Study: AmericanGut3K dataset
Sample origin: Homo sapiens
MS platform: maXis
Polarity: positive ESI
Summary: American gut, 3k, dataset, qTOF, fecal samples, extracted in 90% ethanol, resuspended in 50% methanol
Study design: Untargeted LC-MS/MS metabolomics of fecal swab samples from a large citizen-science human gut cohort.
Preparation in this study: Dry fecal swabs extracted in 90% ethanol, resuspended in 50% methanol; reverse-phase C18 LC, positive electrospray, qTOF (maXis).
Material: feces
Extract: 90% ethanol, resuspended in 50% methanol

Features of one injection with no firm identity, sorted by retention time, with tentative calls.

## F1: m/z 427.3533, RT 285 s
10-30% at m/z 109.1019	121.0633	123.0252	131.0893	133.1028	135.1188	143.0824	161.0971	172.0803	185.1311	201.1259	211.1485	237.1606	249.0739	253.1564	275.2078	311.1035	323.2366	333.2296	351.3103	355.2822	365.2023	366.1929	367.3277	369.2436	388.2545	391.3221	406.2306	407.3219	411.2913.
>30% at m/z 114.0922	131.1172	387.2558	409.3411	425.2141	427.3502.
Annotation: Likely formula C24H46N2O4 ([M+H]+, ion C24H47N2O4+).

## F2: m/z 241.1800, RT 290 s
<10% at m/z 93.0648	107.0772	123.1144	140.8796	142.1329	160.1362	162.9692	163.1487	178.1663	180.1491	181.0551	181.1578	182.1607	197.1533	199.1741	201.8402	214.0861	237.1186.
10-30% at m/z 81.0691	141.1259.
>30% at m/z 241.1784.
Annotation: Composition C14H25O3+; not identified further. This scan alone may not settle the call.

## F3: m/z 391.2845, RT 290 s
<10% at m/z 107.0837	121.1025	135.1172 [C10H15+]	145.1014 [C11H13+]	149.1333	159.1175	161.1324 [C12H17+]	171.1168	185.1314	187.1489 [C14H19+]	197.1322	199.1453	201.1627	213.1645 [C16H21+]	216.1816	255.1741	259.1749	310.2569	319.2418	328.2729	338.2576.
10-30% at m/z 133.1037	147.1186	215.1799 [C16H23+]	309.2592	337.2540	356.2672	374.2770	389.2443	391.2852 [C24H39O4+ precursor].
>30% at m/z 327.2676 [C23H35O+]	355.2637 [C24H35O2+]	373.2742 [C24H37O3+].
Annotation: [M+H]+ of C24H38O4; best candidate, uncertain: 12-Ketolithocholic acid, CC(CCC(=O)O)C1CCC2C3CCC4CC(O)CCC4(C)C3CC(=O)C12C.
Candidates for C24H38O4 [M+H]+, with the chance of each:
12-Ketolithocholic acid, CC(CCC(=O)O)C1CCC2C3CCC4CC(O)CCC4(C)C3CC(=O)C12C, p=0.58
CC(CCC(=O)O)C1CCC2C3CCC4CCCCC4(C)C3C(=O)C(O)C12C, p=0.07
3beta-Hydroxy-11-oxo-5beta-cholan-24-oic Acid, CC(CCC(=O)O)C1CCC2C3CCC4CC(O)CCC4(C)C3C(=O)CC12C, p=0.04
3a,7k-chenodeoxy-cholic-acid, CC(CCC(=O)O)C1CCC2C3C(=O)CC4CC(O)CCC4(C)C3CCC12C, p=0.04
7beta-Hydroxy-12-oxo-5beta-cholan-24-oic Acid, CC(CCC(=O)O)C1CCC2C3C(O)CC4CCCCC4(C)C3CC(=O)C12C, p=0.04
none of these, p=0.23

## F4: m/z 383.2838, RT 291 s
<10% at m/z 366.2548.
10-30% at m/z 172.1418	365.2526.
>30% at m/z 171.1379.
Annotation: Best ion formula, uncertain: C18H40NO7+. What was isolated is the M+1 isotope of that ion.

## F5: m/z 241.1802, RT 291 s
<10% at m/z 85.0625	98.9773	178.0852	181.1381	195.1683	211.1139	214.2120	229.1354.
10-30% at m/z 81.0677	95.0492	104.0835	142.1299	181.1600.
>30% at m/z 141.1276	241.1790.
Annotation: Composition C14H25O3+; not identified further. This scan alone may not settle the call.

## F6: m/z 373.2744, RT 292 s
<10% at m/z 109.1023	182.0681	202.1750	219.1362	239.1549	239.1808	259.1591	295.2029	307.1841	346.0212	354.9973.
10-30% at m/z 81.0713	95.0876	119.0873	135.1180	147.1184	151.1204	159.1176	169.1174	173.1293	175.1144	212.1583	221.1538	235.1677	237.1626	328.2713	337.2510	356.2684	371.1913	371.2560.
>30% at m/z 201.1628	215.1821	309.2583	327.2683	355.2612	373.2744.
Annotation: Best ion formula, uncertain: C24H37O3+.

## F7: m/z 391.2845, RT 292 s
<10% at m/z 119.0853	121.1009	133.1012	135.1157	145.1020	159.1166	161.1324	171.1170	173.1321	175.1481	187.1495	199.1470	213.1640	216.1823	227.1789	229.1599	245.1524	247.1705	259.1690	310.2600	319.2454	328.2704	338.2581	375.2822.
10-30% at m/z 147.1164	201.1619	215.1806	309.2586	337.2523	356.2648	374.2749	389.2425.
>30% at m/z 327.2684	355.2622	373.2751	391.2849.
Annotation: [M+H]+ of C24H38O4; best candidate, uncertain: 12-Ketolithocholic acid, CC(CCC(=O)O)C1CCC2C3CCC4CC(O)CCC4(C)C3CC(=O)C12C.

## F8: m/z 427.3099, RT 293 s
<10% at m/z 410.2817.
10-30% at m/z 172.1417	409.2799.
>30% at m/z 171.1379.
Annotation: Fragments with one fitting formula: 171.1379 C10H19O2+. Tentative formulas, best first: C22H43N4O2S+ 0.48.
